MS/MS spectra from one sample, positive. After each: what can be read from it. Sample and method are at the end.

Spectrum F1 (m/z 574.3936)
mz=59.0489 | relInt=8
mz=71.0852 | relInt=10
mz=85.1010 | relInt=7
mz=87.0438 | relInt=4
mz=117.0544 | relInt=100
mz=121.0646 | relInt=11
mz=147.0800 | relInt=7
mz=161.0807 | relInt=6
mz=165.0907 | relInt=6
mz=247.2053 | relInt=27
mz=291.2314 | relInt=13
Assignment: [M+NH4]+ of C30H52O9; a weak lead is CCCCCCCCCc1ccc(OCCOCCOCCOCCOCCOCCOCC(=O)OC)cc1 or something close to it. Likely class: Phenol ethers. Estimated probability 0.53. Retention time: 1213 s.
Fragment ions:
- m/z 291.2314 C19H31O2+
- m/z 247.2053 C17H27O+
- m/z 165.0907 C10H13O2+
- m/z 161.0807 C7H13O4+
- m/z 147.0800 C10H11O+
- m/z 121.0646 C8H9O+
- m/z 117.0544 C5H9O3+
- m/z 87.0438 C4H7O2+
- m/z 85.1010 C6H13+
- m/z 71.0852 C5H11+
- m/z 59.0489 C3H7O+
Candidates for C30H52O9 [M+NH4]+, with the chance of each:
- 41% CCCCCCCCCc1ccc(OCCOCCOCCOCCOCCOCCOCC(=O)OC)cc1
- 19% CCCCCCCCCc1ccc(OCCOCCOCCOCCOCCOCCOCCC(=O)O)cc1
- 40% none of these

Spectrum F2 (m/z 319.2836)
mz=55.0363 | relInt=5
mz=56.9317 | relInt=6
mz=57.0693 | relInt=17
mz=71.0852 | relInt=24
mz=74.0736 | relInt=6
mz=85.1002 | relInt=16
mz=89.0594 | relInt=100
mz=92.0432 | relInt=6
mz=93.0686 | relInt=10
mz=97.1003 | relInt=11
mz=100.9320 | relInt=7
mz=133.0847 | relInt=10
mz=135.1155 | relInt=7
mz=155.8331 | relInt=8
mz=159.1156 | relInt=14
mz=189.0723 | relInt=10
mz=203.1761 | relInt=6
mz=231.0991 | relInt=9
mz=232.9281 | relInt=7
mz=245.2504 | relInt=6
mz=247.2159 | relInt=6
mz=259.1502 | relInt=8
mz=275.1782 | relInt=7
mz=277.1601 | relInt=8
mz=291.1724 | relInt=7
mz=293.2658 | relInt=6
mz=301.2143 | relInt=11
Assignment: [M+H]+ of C18H38O4; a weak lead is Triethylene Glycol Monododecyl Ether, CCCCCCCCCCCCOCCOCCOCCO or something close to it. Likely class: Organooxygen compounds. Estimated probability 0.58. Retention time: 1193 s.
Fragment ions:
- m/z 135.1155 C10H15+
- m/z 97.1003 C7H13+
- m/z 85.1002 C6H13+
- m/z 71.0852 C5H11+
- m/z 57.0693 C4H9+
Candidates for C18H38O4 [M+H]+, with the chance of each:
- 14% Triethylene Glycol Monododecyl Ether, CCCCCCCCCCCCOCCOCCOCCO
- 5% 2-[2-[2-(4-methylundecoxy)ethoxy]ethoxy]ethanol, CCCCCCCC(C)CCCOCCOCCOCCO
- 81% none of these

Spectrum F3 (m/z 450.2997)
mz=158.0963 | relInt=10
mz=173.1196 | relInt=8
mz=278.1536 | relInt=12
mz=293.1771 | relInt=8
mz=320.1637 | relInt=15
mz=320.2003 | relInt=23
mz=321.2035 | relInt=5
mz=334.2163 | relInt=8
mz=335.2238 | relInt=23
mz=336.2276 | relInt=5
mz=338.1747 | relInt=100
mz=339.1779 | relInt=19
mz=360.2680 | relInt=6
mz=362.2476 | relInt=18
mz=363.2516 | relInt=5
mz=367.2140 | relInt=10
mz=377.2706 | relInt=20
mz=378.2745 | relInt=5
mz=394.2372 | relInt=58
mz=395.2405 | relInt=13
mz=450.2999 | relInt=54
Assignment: Ion C29H40NO3+, likely [M+H]+ of C29H39NO3; structure open. Estimated probability 0.72. Retention time: 1204 s.
Fragment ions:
- m/z 450.2999 C29H40NO3+ (precursor)
- m/z 394.2372 C25H32NO3+ (C4H8 lost)
- m/z 377.2706 C26H35NO+•
- m/z 367.2140 C23H29NO3+•
- m/z 362.2476 C25H32NO+ (C4H8O2 lost)
- m/z 360.2680 C26H34N+ (C3H6O3 lost)
- m/z 338.1747 C21H24NO3+
- m/z 335.2238 C23H29NO+•
- m/z 334.2163 C23H28NO+
- m/z 320.2003 C22H26NO+
- m/z 320.1637 C21H22NO2+
- m/z 278.1536 C19H20NO+
- m/z 158.0963 C11H12N+

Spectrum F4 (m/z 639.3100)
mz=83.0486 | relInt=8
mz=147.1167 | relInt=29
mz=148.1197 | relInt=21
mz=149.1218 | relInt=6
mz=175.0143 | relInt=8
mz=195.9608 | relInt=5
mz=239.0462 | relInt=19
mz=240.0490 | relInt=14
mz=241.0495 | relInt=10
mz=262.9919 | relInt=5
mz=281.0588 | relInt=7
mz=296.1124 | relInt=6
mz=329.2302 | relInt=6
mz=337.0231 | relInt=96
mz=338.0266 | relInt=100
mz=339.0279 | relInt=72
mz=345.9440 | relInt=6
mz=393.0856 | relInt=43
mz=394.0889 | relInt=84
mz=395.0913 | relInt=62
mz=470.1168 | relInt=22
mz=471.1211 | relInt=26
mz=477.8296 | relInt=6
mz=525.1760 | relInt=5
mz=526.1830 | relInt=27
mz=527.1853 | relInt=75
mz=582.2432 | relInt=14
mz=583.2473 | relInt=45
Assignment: Neutral losses: C4H8 to 583.2473. By mass alone: 147.1167 C11H15+, 83.0486 C5H7O+. Retention time: 1253 s.

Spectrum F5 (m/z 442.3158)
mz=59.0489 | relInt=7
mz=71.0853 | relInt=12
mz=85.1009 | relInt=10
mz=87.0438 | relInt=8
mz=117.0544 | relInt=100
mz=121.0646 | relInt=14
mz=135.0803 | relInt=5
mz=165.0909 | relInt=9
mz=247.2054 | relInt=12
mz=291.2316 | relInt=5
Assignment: [M+NH4]+ of C24H40O6; a weak lead is CCCCCCCCCc1ccc(OCCOCCOCCOCC(=O)OC)cc1 or something close to it. Likely class: Phenol ethers. Estimated probability 0.52. Retention time: 1224 s.
Fragment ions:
- m/z 291.2316 C19H31O2+
- m/z 247.2054 C17H27O+
- m/z 165.0909 C10H13O2+
- m/z 135.0803 C9H11O+
- m/z 121.0646 C8H9O+
- m/z 117.0544 C5H9O3+
- m/z 87.0438 C4H7O2+
- m/z 85.1009 C6H13+
- m/z 71.0853 C5H11+
- m/z 59.0489 C3H7O+
Candidates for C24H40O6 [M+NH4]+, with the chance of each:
- 43% CCCCCCCCCc1ccc(OCCOCCOCCOCC(=O)OC)cc1
- 4% CCCCCCC(C)(C)c1ccc(OCCOCCOCCOCC(=O)OC)cc1 (in silico)
- 53% none of these

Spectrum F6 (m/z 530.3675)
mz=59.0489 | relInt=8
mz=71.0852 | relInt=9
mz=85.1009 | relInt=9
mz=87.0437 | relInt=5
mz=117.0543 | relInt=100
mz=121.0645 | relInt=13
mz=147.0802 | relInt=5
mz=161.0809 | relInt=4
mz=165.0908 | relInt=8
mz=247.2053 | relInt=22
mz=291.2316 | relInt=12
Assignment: [M+NH4]+ of C28H48O8; a weak lead is CCCCCCCCCc1ccc(OCCOCCOCCOCCOCCOCC(=O)OC)cc1 or something close to it. Estimated probability 0.51. Retention time: 1215 s.
Fragment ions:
- m/z 291.2316 C19H31O2+
- m/z 247.2053 C17H27O+
- m/z 165.0908 C10H13O2+
- m/z 161.0809 C7H13O4+
- m/z 147.0802 C10H11O+
- m/z 121.0645 C8H9O+
- m/z 117.0543 C5H9O3+
- m/z 87.0437 C4H7O2+
- m/z 85.1009 C6H13+
- m/z 71.0852 C5H11+
- m/z 59.0489 C3H7O+
Candidates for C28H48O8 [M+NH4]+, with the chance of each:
- 27% CCCCCCCCCc1ccc(OCCOCCOCCOCCOCCOCC(=O)OC)cc1
- 9% CCCCCCC(C)(C)c1ccc(OCCOCCOCCOCCOCCOCC(=O)OC)cc1 (in silico)
- 64% none of these

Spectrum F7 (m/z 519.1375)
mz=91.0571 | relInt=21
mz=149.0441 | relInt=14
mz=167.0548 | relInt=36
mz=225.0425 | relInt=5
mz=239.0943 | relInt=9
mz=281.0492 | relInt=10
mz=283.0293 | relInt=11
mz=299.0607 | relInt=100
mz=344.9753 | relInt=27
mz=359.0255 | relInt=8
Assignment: Reads as siloxane background ion. Estimated probability 0.95. Retention time: 1267 s.

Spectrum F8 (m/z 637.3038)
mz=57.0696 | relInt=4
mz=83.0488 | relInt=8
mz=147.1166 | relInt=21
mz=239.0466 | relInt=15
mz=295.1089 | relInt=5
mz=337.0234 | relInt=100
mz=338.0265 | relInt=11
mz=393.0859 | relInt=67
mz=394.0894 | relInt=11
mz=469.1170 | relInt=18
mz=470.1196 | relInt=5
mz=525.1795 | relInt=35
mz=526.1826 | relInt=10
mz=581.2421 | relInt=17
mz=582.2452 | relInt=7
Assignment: Ion C33H51O8P2+, likely [M+H]+ of C33H50O8P2; structure open. Likely class: Organic phosphoric acids and derivatives. Estimated probability 0.80. Retention time: 1251 s.
Fragment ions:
- m/z 581.2421 C29H43O8P2+ (C4H8 lost)
- m/z 525.1795 C25H35O8P2+
- m/z 469.1170 C21H27O8P2+
- m/z 393.0859 C15H23O8P2+
- m/z 337.0234 C11H15O8P2+
- m/z 295.1089 C15H20O4P+
- m/z 239.0466 C11H12O4P+
- m/z 147.1166 C11H15+
- m/z 83.0488 C5H7O+
- m/z 57.0696 C4H9+
Candidates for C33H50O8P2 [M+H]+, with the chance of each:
- 48% CC(C)(C)c1ccc(OP2(=O)OCC3(CO2)COP(=O)(Oc2ccc(C(C)(C)C)cc2C(C)(C)C)OC3)c(C(C)(C)C)c1
- 52% none of these

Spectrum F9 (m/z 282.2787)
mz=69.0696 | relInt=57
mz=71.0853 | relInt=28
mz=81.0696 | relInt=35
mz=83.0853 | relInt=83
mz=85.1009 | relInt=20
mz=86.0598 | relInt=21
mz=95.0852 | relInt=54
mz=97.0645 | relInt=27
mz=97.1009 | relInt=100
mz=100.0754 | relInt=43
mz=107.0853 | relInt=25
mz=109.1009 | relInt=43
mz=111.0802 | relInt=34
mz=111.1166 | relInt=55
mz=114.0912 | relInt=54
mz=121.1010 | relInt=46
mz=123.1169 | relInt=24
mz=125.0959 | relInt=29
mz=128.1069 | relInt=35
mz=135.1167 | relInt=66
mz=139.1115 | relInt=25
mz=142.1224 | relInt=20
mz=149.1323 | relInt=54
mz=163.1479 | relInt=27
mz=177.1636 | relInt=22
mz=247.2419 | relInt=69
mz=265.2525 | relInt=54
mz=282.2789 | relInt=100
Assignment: Tentatively the lipid FA 18:1 amide (C18H35NO, [M+H]+). Estimated probability 0.52. Retention time: 1240 s.
Fragment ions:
- m/z 282.2789 C18H36NO+ (precursor)
- m/z 265.2525 C18H33O+ (NH3 lost)
- m/z 247.2419 C18H31+ (H2O + NH3 lost)
- m/z 149.1323 C11H17+
- m/z 142.1224 C8H16NO+
- m/z 139.1115 C9H15O+
- m/z 135.1167 C10H15+
- m/z 128.1069 C7H14NO+
- m/z 125.0959 C8H13O+
- m/z 123.1169 C9H15+
- m/z 121.1010 C9H13+
- m/z 114.0912 C6H12NO+
- m/z 111.1166 C8H15+
- m/z 111.0802 C7H11O+
- m/z 109.1009 C8H13+
- m/z 107.0853 C8H11+
- m/z 100.0754 C5H10NO+
- m/z 97.1009 C7H13+
- m/z 97.0645 C6H9O+
- m/z 95.0852 C7H11+
- m/z 86.0598 C4H8NO+
- m/z 85.1009 C6H13+
- m/z 83.0853 C6H11+
- m/z 81.0696 C6H9+
- m/z 71.0853 C5H11+
- m/z 69.0696 C5H9+

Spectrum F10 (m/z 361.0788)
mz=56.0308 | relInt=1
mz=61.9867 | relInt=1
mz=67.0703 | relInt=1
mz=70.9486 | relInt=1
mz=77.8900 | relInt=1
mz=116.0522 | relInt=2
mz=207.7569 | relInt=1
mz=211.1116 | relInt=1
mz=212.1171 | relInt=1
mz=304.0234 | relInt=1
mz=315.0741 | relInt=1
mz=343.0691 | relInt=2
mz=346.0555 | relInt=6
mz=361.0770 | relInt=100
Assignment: Neutral losses: H2O to 343.0691, CH2O2 to 315.0741. Retention time: 1274 s.

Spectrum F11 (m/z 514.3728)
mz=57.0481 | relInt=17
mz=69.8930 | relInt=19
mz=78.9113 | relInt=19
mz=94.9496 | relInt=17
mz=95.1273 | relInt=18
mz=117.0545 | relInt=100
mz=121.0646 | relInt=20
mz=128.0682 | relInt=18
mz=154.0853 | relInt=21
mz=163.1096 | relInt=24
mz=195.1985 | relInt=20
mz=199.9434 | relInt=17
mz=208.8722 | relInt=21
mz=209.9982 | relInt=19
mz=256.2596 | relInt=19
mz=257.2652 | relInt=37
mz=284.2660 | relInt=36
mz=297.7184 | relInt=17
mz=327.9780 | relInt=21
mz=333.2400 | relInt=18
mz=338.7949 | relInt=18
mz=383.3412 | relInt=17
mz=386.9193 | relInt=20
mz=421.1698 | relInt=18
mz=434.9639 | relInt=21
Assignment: Ion formula probably C28H52NO7+. Retention time: 1221 s.

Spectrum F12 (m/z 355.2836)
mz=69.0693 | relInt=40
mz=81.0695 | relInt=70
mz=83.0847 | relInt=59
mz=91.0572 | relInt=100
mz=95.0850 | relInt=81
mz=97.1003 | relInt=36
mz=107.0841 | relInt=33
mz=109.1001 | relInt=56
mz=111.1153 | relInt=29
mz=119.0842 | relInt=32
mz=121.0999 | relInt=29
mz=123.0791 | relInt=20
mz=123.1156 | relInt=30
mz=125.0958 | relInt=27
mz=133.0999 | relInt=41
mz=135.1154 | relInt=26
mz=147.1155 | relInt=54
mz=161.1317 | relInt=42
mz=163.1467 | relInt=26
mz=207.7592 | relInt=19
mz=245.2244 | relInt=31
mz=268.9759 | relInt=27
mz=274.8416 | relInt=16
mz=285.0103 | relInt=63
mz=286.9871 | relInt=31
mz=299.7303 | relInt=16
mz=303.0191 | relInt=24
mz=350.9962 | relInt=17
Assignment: Ion formula C21H39O4+; adduct and structure open. This scan alone may not settle the call. Estimated probability 0.98. Retention time: 1272 s.
Fragment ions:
- m/z 163.1467 C12H19+
- m/z 161.1317 C12H17+
- m/z 147.1155 C11H15+
- m/z 133.0999 C10H13+
- m/z 125.0958 C8H13O+
- m/z 123.1156 C9H15+
- m/z 123.0791 C8H11O+
- m/z 121.0999 C9H13+
- m/z 119.0842 C9H11+
- m/z 109.1001 C8H13+
- m/z 97.1003 C7H13+
- m/z 95.0850 C7H11+
- m/z 83.0847 C6H11+
- m/z 81.0695 C6H9+
- m/z 69.0693 C5H9+

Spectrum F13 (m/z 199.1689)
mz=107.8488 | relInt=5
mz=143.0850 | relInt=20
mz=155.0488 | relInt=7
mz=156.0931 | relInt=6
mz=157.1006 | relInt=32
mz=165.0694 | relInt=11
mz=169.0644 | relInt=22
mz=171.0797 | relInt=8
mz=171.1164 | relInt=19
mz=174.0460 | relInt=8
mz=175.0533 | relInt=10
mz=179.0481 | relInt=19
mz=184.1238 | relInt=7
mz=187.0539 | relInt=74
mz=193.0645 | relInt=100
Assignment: Ion formula probably C12H23O2+. The call may need more than this one scan. Retention time: 1195 s.

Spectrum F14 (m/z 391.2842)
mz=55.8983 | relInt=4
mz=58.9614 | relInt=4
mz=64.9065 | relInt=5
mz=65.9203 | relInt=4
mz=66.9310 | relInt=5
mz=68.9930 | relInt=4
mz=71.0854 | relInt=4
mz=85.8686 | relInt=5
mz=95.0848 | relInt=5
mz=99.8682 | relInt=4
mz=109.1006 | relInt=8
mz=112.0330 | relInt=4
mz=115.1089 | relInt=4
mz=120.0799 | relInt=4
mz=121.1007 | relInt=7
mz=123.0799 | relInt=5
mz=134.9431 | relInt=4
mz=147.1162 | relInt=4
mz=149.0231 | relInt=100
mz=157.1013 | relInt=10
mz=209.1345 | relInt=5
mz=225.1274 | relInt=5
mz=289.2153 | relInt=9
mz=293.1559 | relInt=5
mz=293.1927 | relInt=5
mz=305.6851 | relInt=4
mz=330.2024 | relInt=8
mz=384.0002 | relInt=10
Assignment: Ion formula probably C24H39O4+. Likely class: Benzene and substituted derivatives. Estimated probability 0.69. Retention time: 1236 s.
Fragment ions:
- m/z 289.2153 C19H29O2+
- m/z 157.1013 C12H13+
- m/z 149.0231 C8H5O3+
- m/z 147.1162 C11H15+
- m/z 123.0799 C8H11O+
- m/z 121.1007 C9H13+
- m/z 109.1006 C8H13+
- m/z 95.0848 C7H11+
- m/z 71.0854 C5H11+

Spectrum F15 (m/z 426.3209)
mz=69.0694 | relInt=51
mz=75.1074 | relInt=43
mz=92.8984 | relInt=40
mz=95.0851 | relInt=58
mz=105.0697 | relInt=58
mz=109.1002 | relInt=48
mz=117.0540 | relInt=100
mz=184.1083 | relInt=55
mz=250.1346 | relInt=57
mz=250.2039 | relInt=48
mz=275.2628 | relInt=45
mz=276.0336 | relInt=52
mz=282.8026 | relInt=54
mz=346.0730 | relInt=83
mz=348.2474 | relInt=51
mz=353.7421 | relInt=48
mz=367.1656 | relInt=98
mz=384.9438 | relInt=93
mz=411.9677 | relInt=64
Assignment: Ion formula probably C24H44NO5+. Retention time: 1228 s.

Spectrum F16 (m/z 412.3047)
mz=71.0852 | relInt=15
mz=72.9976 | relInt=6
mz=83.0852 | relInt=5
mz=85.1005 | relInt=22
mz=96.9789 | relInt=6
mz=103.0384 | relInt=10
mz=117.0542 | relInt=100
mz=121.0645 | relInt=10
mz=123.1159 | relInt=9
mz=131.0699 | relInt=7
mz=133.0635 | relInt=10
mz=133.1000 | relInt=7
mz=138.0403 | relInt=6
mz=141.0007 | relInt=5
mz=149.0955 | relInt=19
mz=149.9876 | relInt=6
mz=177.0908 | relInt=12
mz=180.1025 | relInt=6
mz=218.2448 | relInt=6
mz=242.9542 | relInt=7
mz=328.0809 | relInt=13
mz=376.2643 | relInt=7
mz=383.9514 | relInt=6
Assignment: Ion C23H42NO5+, likely [M+NH4]+ of C23H38O5; structure open. Estimated probability 0.89. Retention time: 1245 s.
Fragment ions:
- m/z 177.0908 C11H13O2+
- m/z 149.0955 C10H13O+
- m/z 133.1000 C10H13+
- m/z 133.0635 C9H9O+
- m/z 131.0699 C6H11O3+
- m/z 123.1159 C9H15+
- m/z 121.0645 C8H9O+
- m/z 117.0542 C5H9O3+
- m/z 103.0384 C4H7O3+
- m/z 85.1005 C6H13+
- m/z 83.0852 C6H11+
- m/z 71.0852 C5H11+

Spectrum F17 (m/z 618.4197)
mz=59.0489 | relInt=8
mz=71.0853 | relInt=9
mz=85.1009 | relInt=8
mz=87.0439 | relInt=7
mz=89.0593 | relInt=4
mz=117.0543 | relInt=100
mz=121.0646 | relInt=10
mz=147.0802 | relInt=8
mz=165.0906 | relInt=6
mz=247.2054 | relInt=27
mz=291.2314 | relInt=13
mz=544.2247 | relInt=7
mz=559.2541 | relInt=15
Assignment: [M+NH4]+ of C32H56O10; a weak lead is CCCCCCCCCc1ccc(OCCOCCOCCOCCOCCOCCOCCOCC(=O)OC)cc1 or something close to it. Likely class: Phenol ethers. Estimated probability 0.53. Retention time: 1209 s.
Fragment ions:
- m/z 291.2314 C19H31O2+
- m/z 247.2054 C17H27O+
- m/z 165.0906 C10H13O2+
- m/z 147.0802 C10H11O+
- m/z 121.0646 C8H9O+
- m/z 117.0543 C5H9O3+
- m/z 89.0593 C4H9O2+
- m/z 87.0439 C4H7O2+
- m/z 85.1009 C6H13+
- m/z 71.0853 C5H11+
- m/z 59.0489 C3H7O+
Candidates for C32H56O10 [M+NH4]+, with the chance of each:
- 35% CCCCCCCCCc1ccc(OCCOCCOCCOCCOCCOCCOCCOCC(=O)OC)cc1
- 7% CCCCCCCCCc1ccc(OCCOCCOCCOCCOCCOCCOCCOCCC(=O)O)cc1
- 58% none of these

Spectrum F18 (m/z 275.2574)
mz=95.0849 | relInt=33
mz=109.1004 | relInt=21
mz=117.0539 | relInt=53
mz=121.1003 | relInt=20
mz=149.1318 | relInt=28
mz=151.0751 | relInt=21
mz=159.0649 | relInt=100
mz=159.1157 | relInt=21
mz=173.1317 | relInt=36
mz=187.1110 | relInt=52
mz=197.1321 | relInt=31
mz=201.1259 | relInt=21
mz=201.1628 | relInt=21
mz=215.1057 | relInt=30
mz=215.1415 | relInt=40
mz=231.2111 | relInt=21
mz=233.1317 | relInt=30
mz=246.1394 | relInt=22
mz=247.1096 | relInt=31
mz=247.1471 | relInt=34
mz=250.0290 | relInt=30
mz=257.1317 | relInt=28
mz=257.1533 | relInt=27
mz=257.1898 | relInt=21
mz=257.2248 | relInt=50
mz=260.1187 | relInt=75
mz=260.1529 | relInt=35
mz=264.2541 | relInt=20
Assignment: Ion formula C16H35O3+; adduct and structure open. This scan alone may not settle the call. Retention time: 1194 s.

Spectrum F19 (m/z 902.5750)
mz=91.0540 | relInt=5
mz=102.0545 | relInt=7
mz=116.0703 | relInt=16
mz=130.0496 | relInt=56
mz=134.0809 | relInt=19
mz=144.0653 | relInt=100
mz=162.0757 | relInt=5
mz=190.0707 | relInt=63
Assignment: By mass alone: 144.0653 C6H10NO3+, 134.0809 C5H12NO3+, 130.0496 C5H8NO3+, 116.0703 C5H10NO2+, 102.0545 C4H8NO2+. Retention time: 1273 s.

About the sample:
Source given for the study: environmental samples
Instrument: Q Exactive
Preparation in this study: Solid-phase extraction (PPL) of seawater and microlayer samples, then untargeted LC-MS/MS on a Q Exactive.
Material: dissolved organic matter
Setting: seaspray mesocosm
Extract: solid-phase extraction (PPL)
Project: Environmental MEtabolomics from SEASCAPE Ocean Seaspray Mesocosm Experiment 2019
